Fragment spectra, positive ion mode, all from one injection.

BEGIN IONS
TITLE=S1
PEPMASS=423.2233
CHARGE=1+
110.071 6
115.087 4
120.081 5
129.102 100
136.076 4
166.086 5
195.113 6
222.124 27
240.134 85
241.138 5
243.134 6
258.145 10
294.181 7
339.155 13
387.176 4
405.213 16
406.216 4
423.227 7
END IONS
[M+H]+ of C20H30N4O6; a weak lead is Glu-Lys-Phe, NCCCCC(NC(=O)C(N)CCC(=O)O)C(=O)NC(Cc1ccccc1)C(=O)O or something close to it. Class: Polypeptides. Eluted at 38 s.
Chance of each structure for C20H30N4O6 [M+H]+: Glu-Lys-Phe, NCCCCC(NC(=O)C(N)CCC(=O)O)C(=O)NC(Cc1ccccc1)C(=O)O, p=0.68 | none of these, p=0.32
Annotated peaks: 423.227 = C20H31N4O6+ precursor | 405.213 = C20H29N4O5+ loss of H2O | 339.155 = C16H23N2O6+ loss of C4H8N2 | 294.181 = C15H24N3O3+ loss of C5H7NO3 | 258.145 = C11H20N3O4+ loss of C9H11NO2 | 243.134 = C11H19N2O4+ loss of C9H12N2O2 | 240.134 = C11H18N3O3+ loss of C9H13NO3 | 222.124 = C11H16N3O2+ | 195.113 = C10H15N2O2+ | 166.086 = C9H12NO2+ | 136.076 = C8H10NO+ | 129.102 = C6H13N2O+ | 120.081 = C8H10N+ | 115.087 = C5H11N2O+ | 110.071 = C5H8N3+

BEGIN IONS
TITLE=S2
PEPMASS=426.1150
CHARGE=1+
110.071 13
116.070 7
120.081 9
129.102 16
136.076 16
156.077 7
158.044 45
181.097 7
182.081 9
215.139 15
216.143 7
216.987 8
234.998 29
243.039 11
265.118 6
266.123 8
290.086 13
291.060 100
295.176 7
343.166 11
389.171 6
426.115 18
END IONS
Ion C14H22N5NaO7P+, likely [M+Na]+ of C14H22N5O7P; structure open. Eluted at 110 s.
Chance of each structure for C14H22N5O7P [M+Na]+: B-Factor, CCCCOP(=O)(O)OC1C(CO)OC(n2cnc3c(N)ncnc32)C1O, p=0.30 | CCCCOP(=O)(O)OC1C(O)C(CO)OC1n1cnc2c(N)ncnc21 (in silico), p=0.04 | none of these, p=0.66
Annotated peaks: 426.115 = C14H22N5NaO7P+ precursor | 265.118 = C13H17N2O4+ loss of CH5N3NaO3P | 243.039 = C8H13NaO5P+ loss of C6H9N5O2 | 216.987 = C5H7NaO6P+ | 181.097 = C9H13N2O2+ | 158.044 = C5H5N5Na+ | 156.077 = C6H10N3O2+ | 129.102 = C6H13N2O+ | 120.081 = C8H10N+ | 116.070 = C5H10NO2+ | 110.071 = C5H8N3+

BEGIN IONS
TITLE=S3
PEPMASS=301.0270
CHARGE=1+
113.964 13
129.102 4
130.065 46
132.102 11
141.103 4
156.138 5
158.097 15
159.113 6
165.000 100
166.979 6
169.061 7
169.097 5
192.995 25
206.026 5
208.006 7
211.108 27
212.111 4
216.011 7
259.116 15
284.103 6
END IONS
Reads as iron adduct ion (FeC13H13N2O3+). Eluted at 116 s.

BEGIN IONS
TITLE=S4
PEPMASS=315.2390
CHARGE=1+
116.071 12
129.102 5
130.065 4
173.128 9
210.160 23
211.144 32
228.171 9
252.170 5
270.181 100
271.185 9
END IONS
Losses from the precursor: C2H7N to 270.181. Tentative formulas, best first: C15H31N4O3+ (score 0.60, explains 76%). Top candidate: [M+H]+ of C15H30N4O3. Under C15H31N4O3+: assigned ions: 270.181 C13H24N3O3+, 252.170 C13H22N3O2+, 228.171 C11H22N3O2+, 211.144 C11H19N2O2+, 210.160 C11H20N3O+, 173.128 C8H17N2O2+, 130.065 C9H8N+, 129.102 C6H13N2O+, 116.071 C5H10NO2+. Eluted at 117 s.

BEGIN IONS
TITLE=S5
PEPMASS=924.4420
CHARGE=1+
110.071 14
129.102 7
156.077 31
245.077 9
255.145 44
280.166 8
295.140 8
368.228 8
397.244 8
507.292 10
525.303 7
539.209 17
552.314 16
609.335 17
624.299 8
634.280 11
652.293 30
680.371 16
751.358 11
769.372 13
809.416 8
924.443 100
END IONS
Fragments with one fitting formula: 156.077 C6H10N3O2+, 129.102 C6H13N2O+, 110.071 C5H8N3+. Eluted at 119 s.

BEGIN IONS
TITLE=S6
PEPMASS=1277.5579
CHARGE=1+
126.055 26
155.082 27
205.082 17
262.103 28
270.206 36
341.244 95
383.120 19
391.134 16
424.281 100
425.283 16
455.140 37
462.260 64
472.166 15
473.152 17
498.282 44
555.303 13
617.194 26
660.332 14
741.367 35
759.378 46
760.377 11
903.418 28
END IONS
Fragments with one fitting formula: 155.082 C7H11N2O2+, 126.055 C6H8NO2+. Eluted at 285 s.

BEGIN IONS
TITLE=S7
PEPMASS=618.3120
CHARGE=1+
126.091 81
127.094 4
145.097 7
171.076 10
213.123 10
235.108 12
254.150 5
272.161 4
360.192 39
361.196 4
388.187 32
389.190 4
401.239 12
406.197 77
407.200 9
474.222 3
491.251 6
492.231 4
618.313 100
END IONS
Fragments with one fitting formula: 171.076 C7H11N2O3+, 145.097 C6H13N2O2+, 126.091 C7H12NO+. Eluted at 287 s.

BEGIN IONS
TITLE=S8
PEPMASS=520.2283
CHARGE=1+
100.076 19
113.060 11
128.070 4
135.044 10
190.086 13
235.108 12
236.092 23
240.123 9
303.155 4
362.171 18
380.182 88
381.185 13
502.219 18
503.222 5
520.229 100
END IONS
Ion C25H34N3O9+, likely [M+H]+ of C25H33N3O9; structure open. A better scan would help confirm this. Eluted at 289 s.
Annotated peaks: 520.229 = C25H34N3O9+ precursor | 502.219 = C25H32N3O8+ loss of H2O | 380.182 = C18H26N3O6+ loss of C7H8O3 | 362.171 = C18H24N3O5+ loss of C7H10O4 | 303.155 = C13H23N2O6+ | 240.123 = C12H18NO4+ | 236.092 = C12H14NO4+ | 235.108 = C12H15N2O3+ | 190.086 = C11H12NO2+ | 135.044 = C8H7O2+ | 128.070 = C6H10NO2+ | 113.060 = C6H9O2+ | 100.076 = C5H10NO+

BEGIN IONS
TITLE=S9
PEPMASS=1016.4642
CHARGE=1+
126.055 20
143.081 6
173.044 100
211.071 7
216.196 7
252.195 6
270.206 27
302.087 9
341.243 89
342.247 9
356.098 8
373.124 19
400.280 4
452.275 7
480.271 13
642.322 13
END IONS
Fragments with one fitting formula: 143.081 C6H11N2O2+, 126.055 C6H8NO2+. Eluted at 293 s.

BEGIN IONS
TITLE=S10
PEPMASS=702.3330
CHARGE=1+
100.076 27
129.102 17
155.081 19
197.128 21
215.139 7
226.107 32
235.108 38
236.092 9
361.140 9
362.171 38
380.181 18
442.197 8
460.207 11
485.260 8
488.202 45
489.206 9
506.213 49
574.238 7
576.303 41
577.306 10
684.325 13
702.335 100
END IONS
Fragments with one fitting formula: 155.081 C7H11N2O2+, 129.102 C6H13N2O+, 100.076 C5H10NO+. Eluted at 308 s.

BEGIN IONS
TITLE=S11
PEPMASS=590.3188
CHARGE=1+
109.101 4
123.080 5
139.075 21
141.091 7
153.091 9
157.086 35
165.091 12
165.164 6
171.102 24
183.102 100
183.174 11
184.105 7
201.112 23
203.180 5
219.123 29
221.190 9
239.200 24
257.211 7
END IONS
Fragments with one fitting formula: 171.102 C9H15O3+, 165.164 C12H21+, 157.086 C8H13O3+, 141.091 C8H13O2+. Tentative formulas, best first: C28H48NO12+ (score 0.35, explains 94%). Eluted at 317 s.

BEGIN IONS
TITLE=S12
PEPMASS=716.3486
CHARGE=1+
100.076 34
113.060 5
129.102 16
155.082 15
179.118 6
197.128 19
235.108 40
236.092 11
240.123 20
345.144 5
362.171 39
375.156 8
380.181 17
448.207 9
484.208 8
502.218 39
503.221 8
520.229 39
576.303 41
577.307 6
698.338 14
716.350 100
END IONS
Losses from the precursor: H2O to 698.338. Fragments with one fitting formula: 155.082 C7H11N2O2+, 129.102 C6H13N2O+, 113.060 C6H9O2+, 100.076 C5H10NO+. Tentative formulas, best first: C39H50N5O6S+ (score 0.10, explains 100%). Eluted at 317 s.

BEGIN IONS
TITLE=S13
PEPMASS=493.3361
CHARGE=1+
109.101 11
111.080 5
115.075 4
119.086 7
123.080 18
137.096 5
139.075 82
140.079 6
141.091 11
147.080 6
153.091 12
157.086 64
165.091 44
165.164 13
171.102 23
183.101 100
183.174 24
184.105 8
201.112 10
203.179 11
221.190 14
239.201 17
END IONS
Ion formula probably C25H49O9+. Eluted at 318 s.
Annotated peaks: 239.201 = C15H27O2+ | 221.190 = C15H25O+ | 203.179 = C15H23+ | 201.112 = C10H17O4+ | 183.174 = C12H23O+ | 183.101 = C10H15O3+ | 171.102 = C9H15O3+ | 165.164 = C12H21+ | 165.091 = C10H13O2+ | 157.086 = C8H13O3+ | 153.091 = C9H13O2+ | 147.080 = C10H11O+ | 141.091 = C8H13O2+ | 139.075 = C8H11O2+ | 137.096 = C9H13O+ | 123.080 = C8H11O+ | 119.086 = C9H11+ | 115.075 = C6H11O2+ | 111.080 = C7H11O+ | 109.101 = C8H13+

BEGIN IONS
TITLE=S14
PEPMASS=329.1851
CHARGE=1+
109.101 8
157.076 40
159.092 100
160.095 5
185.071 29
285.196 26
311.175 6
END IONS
Ion C19H25N2O3+, likely [M+H]+ of C19H24N2O3; structure open. Eluted at 341 s.
Annotated peaks: 311.175 = C19H23N2O2+ loss of H2O | 285.196 = C18H25N2O+ loss of CO2 | 185.071 = C11H9N2O+ loss of C8H16O2 | 159.092 = C10H11N2+ loss of C9H14O3 | 157.076 = C10H9N2+ loss of C9H16O3 | 109.101 = C8H13+

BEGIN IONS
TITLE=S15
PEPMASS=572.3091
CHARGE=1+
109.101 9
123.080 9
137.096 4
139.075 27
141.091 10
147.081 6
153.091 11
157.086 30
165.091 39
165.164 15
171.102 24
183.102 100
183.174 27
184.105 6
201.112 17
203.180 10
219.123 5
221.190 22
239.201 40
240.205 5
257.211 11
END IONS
Fragments with one fitting formula: 171.102 C9H15O3+, 165.164 C12H21+, 157.086 C8H13O3+, 141.091 C8H13O2+, 123.080 C8H11O+, 109.101 C8H13+. Eluted at 353 s.

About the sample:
Organism: Mycobacterium sp. BK558
Instrument: Q Exactive
Study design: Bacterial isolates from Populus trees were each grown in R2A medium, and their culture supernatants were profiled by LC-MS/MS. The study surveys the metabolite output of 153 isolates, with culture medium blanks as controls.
Run details: extract: methanol-water (1:1); strain: Mycobacterium sp. BK558; medium: R2A; method: C18 reverse phase, positive mode, Q Exactive; material: culture supernatant
Study: Populus trees 153 microbial isolates
Tags: Populus tree, Plant-microbiome
Repository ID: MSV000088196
